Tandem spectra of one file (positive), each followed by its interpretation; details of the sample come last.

{"SpectrumId": 1, "SelectedIonMz": 247.1661, "mzs": [247.165,206.141,189.113,125.090,124.086], "intensities": [55,4,4,13,100], "ann": ["C12H19N6+ (precursor)","","C10H13N4+ (C2H6N2 lost)","","C6H10N3+"]}
Assignment: Composition C12H19N6+; not identified further. A better scan would help confirm this. Observed at 9.9 min.

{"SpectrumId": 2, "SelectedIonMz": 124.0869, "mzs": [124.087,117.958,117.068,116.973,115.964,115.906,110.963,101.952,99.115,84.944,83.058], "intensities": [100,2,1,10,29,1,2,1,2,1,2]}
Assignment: Tentative composition C6H10N3+. Observed at 10.0 min.

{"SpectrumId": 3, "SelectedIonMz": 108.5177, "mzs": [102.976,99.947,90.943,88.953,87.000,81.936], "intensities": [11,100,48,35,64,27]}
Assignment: Likely inorganic or metal-containing ion. Observed at 10.0 min.

{"SpectrumId": 4, "SelectedIonMz": 680.4803, "mzs": [665.441,664.460,663.450,663.370,608.394,607.382,552.318,551.321,496.278,495.262,440.208,439.201,383.138,327.079], "intensities": [7,41,100,14,24,28,16,54,20,50,10,28,33,22], "ann": ["","","C42H64O4P+ (NH3 lost)","","","","C33H47NO4P+","","","C30H40O4P+","","C26H32O4P+","C22H24O4P+",""]}
Assignment: [M+NH4]+ of C42H63O4P, probably Tris(2,4-di-tert-butylphenyl)phosphate, CC(C)(C)c1ccc(OP(=O)(Oc2ccc(C(C)(C)C)cc2C(C)(C)C)Oc2ccc(C(C)(C)C)cc2C(C)(C)C)c(C(C)(C)C)c1. Likely class: Organic phosphoric acids and derivatives. Observed at 9.1 min.
Ranked candidates for C42H63O4P [M+NH4]+: 80% Tris(2,4-di-tert-butylphenyl)phosphate, CC(C)(C)c1ccc(OP(=O)(Oc2ccc(C(C)(C)C)cc2C(C)(C)C)Oc2ccc(C(C)(C)C)cc2C(C)(C)C)c(C(C)(C)C)c1 | 20% not listed

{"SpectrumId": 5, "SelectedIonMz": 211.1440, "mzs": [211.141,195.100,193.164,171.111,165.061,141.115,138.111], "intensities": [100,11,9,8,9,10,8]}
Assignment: Tentative composition C11H19N2O2+. A better scan would help confirm this. Observed at 9.5 min.

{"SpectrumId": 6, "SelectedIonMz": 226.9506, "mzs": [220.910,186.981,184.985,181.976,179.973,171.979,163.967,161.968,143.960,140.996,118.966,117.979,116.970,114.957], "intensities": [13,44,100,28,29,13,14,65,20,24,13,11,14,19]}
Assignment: Likely inorganic or metal-containing ion. A better scan would help confirm this. Observed at 10.0 min.

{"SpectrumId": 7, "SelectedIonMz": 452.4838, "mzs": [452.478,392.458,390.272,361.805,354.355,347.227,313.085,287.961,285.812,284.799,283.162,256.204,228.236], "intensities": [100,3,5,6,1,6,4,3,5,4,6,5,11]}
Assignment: Tentative composition C30H62NO+. A better scan would help confirm this. Observed at 9.2 min.

{"SpectrumId": 8, "SelectedIonMz": 565.5651, "mzs": [565.572,562.537,471.244,373.924,327.337,311.320,311.273,310.309,309.322,299.306,283.278,282.279,281.289,229.143], "intensities": [100,6,5,6,7,12,5,58,11,16,13,44,13,4], "ann": ["C36H73N2O2+ (precursor)","","","","C20H43N2O+","","","C20H40NO+","","C18H39N2O+","","C18H36NO+","",""]}
Assignment: [M+H]+ of C36H72N2O2; a weak lead is N-[2-(hexadecanoylamino)ethyl]octadecanamide, CCCCCCCCCCCCCCCCCC(=O)NCCNC(=O)CCCCCCCCCCCCCCC or something close to it. Observed at 9.7 min.
Ranked candidates for C36H72N2O2 [M+H]+: 69% N-[2-(hexadecanoylamino)ethyl]octadecanamide, CCCCCCCCCCCCCCCCCC(=O)NCCNC(=O)CCCCCCCCCCCCCCC | 31% not listed

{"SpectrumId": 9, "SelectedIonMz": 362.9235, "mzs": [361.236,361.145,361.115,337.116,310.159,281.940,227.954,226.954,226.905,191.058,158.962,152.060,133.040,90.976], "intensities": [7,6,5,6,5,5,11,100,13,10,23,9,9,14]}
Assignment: Likely inorganic or metal-containing ion. Observed at 9.9 min.

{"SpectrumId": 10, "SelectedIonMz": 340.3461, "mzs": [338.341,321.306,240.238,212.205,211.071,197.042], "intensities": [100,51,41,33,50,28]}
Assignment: Tentative composition C22H44NO+. The selected precursor is its M+2 isotope peak. Observed at 8.9 min.

{"SpectrumId": 11, "SelectedIonMz": 722.4876, "mzs": [685.444,665.459,664.456,663.454,608.397,607.390,552.321,551.322,496.273,495.264,440.207,439.201,383.138,327.077], "intensities": [13,13,54,100,13,35,12,42,12,54,14,53,22,26], "ann": ["","","","C42H64O4P+ (C2H5NO lost)","","C38H56O4P+","C33H47NO4P+","C34H48O4P+","","C30H40O4P+","","C26H32O4P+","",""]}
Assignment: Tentative composition C44H69NO5P+. Observed at 9.0 min.

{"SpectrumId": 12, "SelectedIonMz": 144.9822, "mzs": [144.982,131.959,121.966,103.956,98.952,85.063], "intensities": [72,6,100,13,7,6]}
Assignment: Tentative composition C5H2N2NaS+. A better scan would help confirm this. Some main peaks are unassigned, so the spectrum may be mixed. Observed at 9.9 min.

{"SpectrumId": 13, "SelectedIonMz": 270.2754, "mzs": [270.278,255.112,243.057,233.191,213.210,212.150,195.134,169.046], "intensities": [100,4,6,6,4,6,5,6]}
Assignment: Tentative composition C17H36NO+. A better scan would help confirm this. Observed at 9.4 min.

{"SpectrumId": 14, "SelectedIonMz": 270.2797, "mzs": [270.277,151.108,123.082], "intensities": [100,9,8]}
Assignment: Tentative composition C17H36NO+. A better scan would help confirm this. Observed at 8.8 min.

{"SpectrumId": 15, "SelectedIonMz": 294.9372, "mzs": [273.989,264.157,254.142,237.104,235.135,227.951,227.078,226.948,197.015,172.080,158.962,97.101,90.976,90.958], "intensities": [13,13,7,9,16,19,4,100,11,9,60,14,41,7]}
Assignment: Likely inorganic or metal-containing ion. Observed at 9.9 min.

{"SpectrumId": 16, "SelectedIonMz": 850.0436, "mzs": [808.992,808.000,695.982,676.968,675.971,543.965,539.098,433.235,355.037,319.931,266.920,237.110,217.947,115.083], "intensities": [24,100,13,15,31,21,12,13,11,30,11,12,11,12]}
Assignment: Precursor loses C3H6 to 808.000. Observed at 9.3 min.

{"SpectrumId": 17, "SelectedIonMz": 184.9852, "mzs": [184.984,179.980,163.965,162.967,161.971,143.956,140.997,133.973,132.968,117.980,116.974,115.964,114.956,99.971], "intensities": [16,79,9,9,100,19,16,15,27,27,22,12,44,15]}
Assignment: Likely inorganic or metal-containing ion. Observed at 10.0 min.

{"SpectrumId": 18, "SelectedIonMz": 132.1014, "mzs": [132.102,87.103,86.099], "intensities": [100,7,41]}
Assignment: Composition C6H14NO2+; not identified further. A better scan would help confirm this. Observed at 9.3 min.

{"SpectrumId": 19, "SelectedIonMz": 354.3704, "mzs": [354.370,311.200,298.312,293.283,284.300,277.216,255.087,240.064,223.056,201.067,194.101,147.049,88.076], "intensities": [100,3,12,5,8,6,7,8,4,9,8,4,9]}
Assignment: Tentative composition C23H48NO+. A better scan would help confirm this. Observed at 9.5 min.

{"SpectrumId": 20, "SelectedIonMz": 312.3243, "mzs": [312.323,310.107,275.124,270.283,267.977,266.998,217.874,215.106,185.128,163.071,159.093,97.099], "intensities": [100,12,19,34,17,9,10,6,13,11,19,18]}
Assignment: Tentative composition C20H42NO+. A better scan would help confirm this. Observed at 8.9 min.

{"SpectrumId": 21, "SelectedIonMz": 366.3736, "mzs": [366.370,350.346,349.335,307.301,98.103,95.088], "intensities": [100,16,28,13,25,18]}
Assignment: Tentative composition C24H48NO+. A better scan would help confirm this. Observed at 9.0 min.

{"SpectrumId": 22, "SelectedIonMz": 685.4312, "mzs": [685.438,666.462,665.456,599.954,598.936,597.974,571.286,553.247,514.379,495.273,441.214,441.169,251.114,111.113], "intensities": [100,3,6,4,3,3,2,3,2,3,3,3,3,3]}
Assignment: Composition C42H63NaO4P+; not identified further. Another ion of the same compound would help confirm this. Observed at 9.0 min.

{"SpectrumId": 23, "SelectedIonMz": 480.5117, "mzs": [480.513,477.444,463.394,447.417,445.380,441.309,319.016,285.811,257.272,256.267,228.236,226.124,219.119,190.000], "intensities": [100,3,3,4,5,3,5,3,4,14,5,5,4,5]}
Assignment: Tentative composition C32H66NO+. A better scan would help confirm this. Observed at 8.9 min.

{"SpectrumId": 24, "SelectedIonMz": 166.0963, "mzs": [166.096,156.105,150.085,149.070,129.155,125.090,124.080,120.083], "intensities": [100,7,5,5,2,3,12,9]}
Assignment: Tentative composition C8H12N3O+. A better scan would help confirm this. Observed at 9.9 min.

{"SpectrumId": 25, "SelectedIonMz": 547.3936, "mzs": [435.271,324.160,323.145,306.142,305.138,304.033,279.237,274.954,195.023,194.997,194.021,193.011,192.964,165.017], "intensities": [12,4,24,34,100,4,4,4,4,4,4,58,6,6], "ann": ["C25H39O6+","","C17H23O6+","","C17H21O5+","","","","","","","C9H5O5+","","C8H5O4+"]}
Assignment: Ion C33H55O6+, likely [M+H]+ of C33H54O6; structure open. Likely class: Benzene and substituted derivatives. Observed at 9.9 min.
Ranked candidates for C33H54O6 [M+H]+: 30% Tris(2-ethylhexyl)trimellitate, CCCCC(CC)COC(=O)c1ccc(C(=O)OCC(CC)CCCC)c(C(=O)OCC(CC)CCCC)c1 | 14% trioctyl benzene-1,2,4-tricarboxylate, CCCCCCCCOC(=O)c1ccc(C(=O)OCCCCCCCC)c(C(=O)OCCCCCCCC)c1 | 9% tris(6-methylheptyl) benzene-1,2,4-tricarboxylate, CC(C)CCCCCOC(=O)c1ccc(C(=O)OCCCCCC(C)C)c(C(=O)OCCCCCC(C)C)c1 | 4% trioctan-2-yl benzene-1,2,4-tricarboxylate, CCCCCCC(C)OC(=O)c1ccc(C(=O)OC(C)CCCCCC)c(C(=O)OC(C)CCCCCC)c1 | 43% not listed

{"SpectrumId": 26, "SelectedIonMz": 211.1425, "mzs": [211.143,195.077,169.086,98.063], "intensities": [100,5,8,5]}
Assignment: Composition C11H19N2O2+; not identified further. A better scan would help confirm this. Observed at 9.0 min.

{"SpectrumId": 27, "SelectedIonMz": 663.4481, "mzs": [663.455,608.376,607.389,553.337,552.327,551.322,496.265,495.264,440.210,439.192,384.153,383.146,327.080,251.045], "intensities": [100,11,32,12,19,45,25,77,13,38,13,26,40,22], "ann": ["C42H64O4P+ (precursor)","","C38H56O4P+ (C4H8 lost)","C34H50O4P+","","C34H48O4P+","","C30H40O4P+","","","","","","C12H12O4P+"]}
Assignment: Ion C42H64O4P+, likely [M+H]+ of C42H63O4P; structure open. Likely class: Organic phosphoric acids and derivatives. Observed at 9.0 min.
Ranked candidates for C42H63O4P [M+H]+: 43% Tris(2,4-di-tert-butylphenyl)phosphate, CC(C)(C)c1ccc(OP(=O)(Oc2ccc(C(C)(C)C)cc2C(C)(C)C)Oc2ccc(C(C)(C)C)cc2C(C)(C)C)c(C(C)(C)C)c1 | 57% not listed

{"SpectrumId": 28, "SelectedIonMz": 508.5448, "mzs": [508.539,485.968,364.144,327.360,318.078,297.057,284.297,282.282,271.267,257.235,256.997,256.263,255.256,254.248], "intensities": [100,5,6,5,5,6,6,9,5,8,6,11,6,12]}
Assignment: Tentative formulas, best first: C34H70NO+ 0.40. Observed at 9.8 min.

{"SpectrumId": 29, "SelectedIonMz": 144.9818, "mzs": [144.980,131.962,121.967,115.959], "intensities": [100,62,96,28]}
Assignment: Tentative composition C2H7ClO3P+. Some main peaks are unassigned, so the spectrum may be mixed. Observed at 9.4 min.

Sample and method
Organism: Staphylococcus warneri
Instrument: maXis
Study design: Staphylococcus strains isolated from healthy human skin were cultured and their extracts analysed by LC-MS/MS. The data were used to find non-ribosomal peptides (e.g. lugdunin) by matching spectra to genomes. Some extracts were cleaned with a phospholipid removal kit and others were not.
Material: bacterial culture supernatant extract
Setting: healthy human skin isolate
Medium: Tryptic Soy Broth
Extract: methanol
Data set: Staphylococcus healthy skin isolates
Repository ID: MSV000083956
